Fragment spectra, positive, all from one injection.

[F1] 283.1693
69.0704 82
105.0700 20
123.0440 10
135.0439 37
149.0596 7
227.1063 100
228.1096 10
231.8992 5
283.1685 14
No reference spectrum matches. No formula scored well. Small ions: 123.0440 C7H7O2+, 105.0700 C8H9+, 69.0704 C5H9+. Eluted at 4.0 min.

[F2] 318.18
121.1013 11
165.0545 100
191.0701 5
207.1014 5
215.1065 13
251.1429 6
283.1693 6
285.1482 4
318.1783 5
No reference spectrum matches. No formula scored well. Eluted at 4.0 min.

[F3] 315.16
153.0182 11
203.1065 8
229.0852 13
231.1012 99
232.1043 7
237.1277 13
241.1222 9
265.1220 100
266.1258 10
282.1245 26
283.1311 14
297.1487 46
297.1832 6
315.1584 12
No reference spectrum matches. No formula scored well. Eluted at 4.0 min.

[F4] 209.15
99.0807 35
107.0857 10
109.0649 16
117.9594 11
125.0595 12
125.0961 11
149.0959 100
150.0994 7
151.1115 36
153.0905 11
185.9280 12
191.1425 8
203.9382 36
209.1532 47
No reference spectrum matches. No formula scored well. Small ions: 99.0807 C6H11O+. Eluted at 4.0 min.

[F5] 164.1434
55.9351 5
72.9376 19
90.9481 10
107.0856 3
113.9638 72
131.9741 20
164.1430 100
Likely inorganic or metal-containing ion. Eluted at 4.1 min.

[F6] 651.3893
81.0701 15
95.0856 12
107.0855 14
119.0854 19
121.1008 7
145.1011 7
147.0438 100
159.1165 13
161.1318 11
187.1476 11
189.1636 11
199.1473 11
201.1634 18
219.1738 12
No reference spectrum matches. No formula scored well. Small ions: 159.1165 C12H15+, 145.1011 C11H13+, 119.0854 C9H11+, 107.0855 C8H11+, 95.0856 C7H11+, 81.0701 C6H9+. Eluted at 4.1 min.

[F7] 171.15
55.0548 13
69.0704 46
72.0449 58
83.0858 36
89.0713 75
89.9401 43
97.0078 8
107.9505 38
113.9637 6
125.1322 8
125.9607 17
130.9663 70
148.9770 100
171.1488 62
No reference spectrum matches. No formula scored well. Small ions: 125.1322 C9H17+, 89.0713 C3H9N2O+, 83.0858 C6H11+, 72.0449 C3H6NO+, 69.0704 C5H9+, 55.0548 C4H7+. Eluted at 4.1 min.

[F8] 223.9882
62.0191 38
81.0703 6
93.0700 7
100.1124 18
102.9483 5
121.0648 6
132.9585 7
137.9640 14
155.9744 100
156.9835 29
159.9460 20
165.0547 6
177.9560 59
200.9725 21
Likely inorganic or metal-containing ion. Eluted at 4.1 min.

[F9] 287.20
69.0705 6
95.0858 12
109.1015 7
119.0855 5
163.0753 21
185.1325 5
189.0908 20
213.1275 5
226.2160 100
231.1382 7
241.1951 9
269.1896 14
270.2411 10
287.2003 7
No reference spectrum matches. No formula scored well. Small ions: 119.0855 C9H11+, 109.1015 C8H13+, 95.0858 C7H11+, 69.0705 C5H9+. Eluted at 4.1 min.

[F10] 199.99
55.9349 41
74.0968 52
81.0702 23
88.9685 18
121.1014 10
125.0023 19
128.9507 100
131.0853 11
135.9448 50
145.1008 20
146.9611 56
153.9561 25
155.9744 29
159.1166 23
Reads as iron adduct ion (FeC4H13O3Cl+). Eluted at 4.1 min.

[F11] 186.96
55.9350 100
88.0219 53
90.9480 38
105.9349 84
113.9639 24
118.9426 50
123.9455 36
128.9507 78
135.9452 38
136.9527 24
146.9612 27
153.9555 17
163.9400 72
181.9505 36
Likely inorganic or metal-containing ion. Eluted at 4.1 min.

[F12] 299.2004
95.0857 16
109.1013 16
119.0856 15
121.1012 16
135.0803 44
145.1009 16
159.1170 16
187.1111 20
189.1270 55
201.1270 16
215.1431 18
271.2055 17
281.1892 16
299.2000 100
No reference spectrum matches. No formula scored well. Small ions: 159.1170 C12H15+, 145.1009 C11H13+, 135.0803 C9H11O+, 119.0856 C9H11+, 109.1013 C8H13+, 95.0857 C7H11+. Eluted at 4.1 min.

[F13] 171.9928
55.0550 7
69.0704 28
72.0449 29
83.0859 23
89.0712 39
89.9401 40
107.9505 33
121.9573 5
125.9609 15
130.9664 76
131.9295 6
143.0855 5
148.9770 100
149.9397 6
Likely inorganic or metal-containing ion. Eluted at 4.1 min.

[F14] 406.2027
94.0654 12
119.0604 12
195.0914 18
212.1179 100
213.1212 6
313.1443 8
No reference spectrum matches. No formula scored well. Small ions: 119.0604 C7H7N2+, 94.0654 C6H8N+. Eluted at 4.1 min.

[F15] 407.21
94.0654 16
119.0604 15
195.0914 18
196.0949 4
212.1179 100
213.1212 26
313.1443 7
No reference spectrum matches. No formula scored well. Small ions: 119.0604 C7H7N2+, 94.0654 C6H8N+. Eluted at 4.1 min.

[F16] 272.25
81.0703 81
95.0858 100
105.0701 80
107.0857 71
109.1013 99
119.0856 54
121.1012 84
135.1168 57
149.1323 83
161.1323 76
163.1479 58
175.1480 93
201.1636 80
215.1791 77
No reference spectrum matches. No formula scored well. Eluted at 4.1 min.

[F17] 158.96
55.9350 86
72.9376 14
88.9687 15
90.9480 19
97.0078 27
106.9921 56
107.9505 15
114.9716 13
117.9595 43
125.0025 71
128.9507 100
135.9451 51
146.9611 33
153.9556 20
Likely inorganic or metal-containing ion. Eluted at 4.2 min.

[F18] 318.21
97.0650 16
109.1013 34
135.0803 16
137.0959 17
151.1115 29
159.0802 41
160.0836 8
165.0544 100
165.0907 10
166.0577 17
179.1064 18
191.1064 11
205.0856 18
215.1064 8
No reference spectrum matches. No formula scored well. Small ions: 109.1013 C8H13+, 97.0650 C6H9O+. Eluted at 4.2 min.

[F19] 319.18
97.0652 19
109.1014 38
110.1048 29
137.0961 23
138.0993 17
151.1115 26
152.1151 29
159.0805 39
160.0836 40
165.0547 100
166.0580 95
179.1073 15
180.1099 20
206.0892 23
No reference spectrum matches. No formula scored well. Small ions: 137.0961 C9H13O+, 109.1014 C8H13+, 97.0652 C6H9O+. Eluted at 4.2 min.

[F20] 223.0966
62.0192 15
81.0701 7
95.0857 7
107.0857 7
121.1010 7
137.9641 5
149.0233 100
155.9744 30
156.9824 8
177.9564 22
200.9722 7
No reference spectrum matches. No formula scored well. Small ions: 107.0857 C8H11+, 95.0857 C7H11+, 81.0701 C6H9+. Eluted at 4.2 min.

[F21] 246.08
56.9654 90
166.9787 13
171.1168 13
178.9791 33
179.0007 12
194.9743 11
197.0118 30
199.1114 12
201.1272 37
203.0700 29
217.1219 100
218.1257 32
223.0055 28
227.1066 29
Reads as calcium adduct ion (CaC9H19N2OCl+). Eluted at 4.2 min.

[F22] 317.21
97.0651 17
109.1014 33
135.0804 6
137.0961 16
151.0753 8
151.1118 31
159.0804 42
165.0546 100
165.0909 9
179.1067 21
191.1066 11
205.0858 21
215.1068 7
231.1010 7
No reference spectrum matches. No formula scored well. Small ions: 151.1118 C10H15O+, 137.0961 C9H13O+, 135.0804 C9H11O+, 109.1014 C8H13+, 97.0651 C6H9O+. Eluted at 4.2 min.

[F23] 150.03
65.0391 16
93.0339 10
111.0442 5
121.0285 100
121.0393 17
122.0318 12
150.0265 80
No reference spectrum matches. No formula scored well. Small ions: 93.0339 C6H5O+. Eluted at 4.2 min.

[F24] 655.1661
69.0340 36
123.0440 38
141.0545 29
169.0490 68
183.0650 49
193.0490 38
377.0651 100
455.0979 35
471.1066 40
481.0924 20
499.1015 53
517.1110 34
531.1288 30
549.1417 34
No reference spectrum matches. No formula scored well. Small ions: 141.0545 C7H9O3+, 123.0440 C7H7O2+, 69.0340 C4H5O+. Eluted at 4.2 min.

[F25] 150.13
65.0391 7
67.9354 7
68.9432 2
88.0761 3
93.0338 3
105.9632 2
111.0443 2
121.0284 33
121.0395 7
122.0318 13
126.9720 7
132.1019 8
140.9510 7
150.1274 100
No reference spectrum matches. No formula scored well. Small ions: 65.0391 C5H5+. Eluted at 4.2 min.

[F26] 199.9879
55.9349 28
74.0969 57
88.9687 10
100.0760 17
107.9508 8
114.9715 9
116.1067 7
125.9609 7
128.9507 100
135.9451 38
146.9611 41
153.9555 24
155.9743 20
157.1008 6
Reads as iron adduct ion (FeC5H8N2O3+). Eluted at 4.3 min.

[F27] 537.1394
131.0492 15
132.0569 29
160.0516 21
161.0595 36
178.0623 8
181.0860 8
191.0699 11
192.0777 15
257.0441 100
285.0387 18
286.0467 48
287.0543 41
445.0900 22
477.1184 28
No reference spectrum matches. No formula scored well. Eluted at 4.3 min.

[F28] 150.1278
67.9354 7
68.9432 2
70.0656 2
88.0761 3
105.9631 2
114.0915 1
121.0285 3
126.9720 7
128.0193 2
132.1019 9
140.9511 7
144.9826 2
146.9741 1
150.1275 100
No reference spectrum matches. No formula scored well. Small ions: 70.0656 C4H8N+. Eluted at 4.3 min.

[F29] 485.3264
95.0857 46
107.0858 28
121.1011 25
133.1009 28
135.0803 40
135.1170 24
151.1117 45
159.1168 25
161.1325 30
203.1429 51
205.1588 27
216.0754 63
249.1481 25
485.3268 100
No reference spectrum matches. No formula scored well. Small ions: 161.1325 C12H17+, 159.1168 C12H15+, 151.1117 C10H15O+, 135.0803 C9H11O+, 133.1009 C10H13+, 107.0858 C8H11+, 95.0857 C7H11+. Eluted at 4.3 min.

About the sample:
Organism or sample type: Euphorbiaceae
Instrument: Q-Exactive Plus
Preparation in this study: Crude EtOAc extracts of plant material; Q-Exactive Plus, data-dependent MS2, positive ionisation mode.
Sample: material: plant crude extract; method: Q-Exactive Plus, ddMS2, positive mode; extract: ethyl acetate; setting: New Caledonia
Dataset: New Caledonian Euphorbiaceae part1
Tags: euphorbiaceae, new-caledonia
